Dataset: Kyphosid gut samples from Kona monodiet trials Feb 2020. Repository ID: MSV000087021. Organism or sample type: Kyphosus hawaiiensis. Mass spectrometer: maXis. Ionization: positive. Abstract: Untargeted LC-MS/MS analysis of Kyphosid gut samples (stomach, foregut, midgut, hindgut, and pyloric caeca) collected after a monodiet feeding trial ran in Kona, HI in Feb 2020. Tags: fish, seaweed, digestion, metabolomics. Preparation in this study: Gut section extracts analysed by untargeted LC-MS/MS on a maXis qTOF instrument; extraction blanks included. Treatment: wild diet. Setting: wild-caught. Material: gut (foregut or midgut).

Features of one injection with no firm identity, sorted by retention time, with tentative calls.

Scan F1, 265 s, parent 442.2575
++++, above 50% of base peak	184.074 [C5H15NO4P+]
+++, 20-50%	104.106 [C5H14NO+]
++, 5-20%	86.096 [C5H12N+],125.000 [C2H6O4P+],185.077,442.257 [C19H41NO8P+ (precursor)]
A weak lead: LPC 11:0;O, C19H40NO8P, [M+H]+. Estimated probability 0.62.

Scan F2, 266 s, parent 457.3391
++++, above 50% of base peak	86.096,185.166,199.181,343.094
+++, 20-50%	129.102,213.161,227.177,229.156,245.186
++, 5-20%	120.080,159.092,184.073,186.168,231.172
Best ion formula, uncertain: C23H45N4O5+.

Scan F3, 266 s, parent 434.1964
++++, above 50% of base peak	86.096 [C5H12N+],132.102 [C6H14NO2+],146.063 [C6H12NOS+],159.093,172.043 [C7H10NO2S+],188.071 [C11H10NO2+],197.129,243.135
+++, 20-50%	84.044 [C4H6NO+],102.054 [C4H8NO2+],104.052 [C4H10NS+],141.102 [C7H13N2O+],174.059 [C7H12NO2S+],201.124 [C9H17N2O3+]
Best ion formula, uncertain: C18H32N3O7S+. Estimated probability 0.54.
Possible structures for C18H31N3O7S [M+H]+ (probability): CSCCC(NC(C)=O)C(=O)NC(CCC(=O)O)C(=O)NC(CC(C)C)C(=O)O (in silico): 0.05; CSCCC(NC(C)=O)C(=O)NC(CC(C)C)C(=O)NC(CCC(=O)O)C(=O)O (in silico): 0.03; CCC(C)C(NC(=O)C(CCC(=O)O)NC(=O)C(CCSC)NC(C)=O)C(=O)O (in silico): 0.03; something else: 0.89
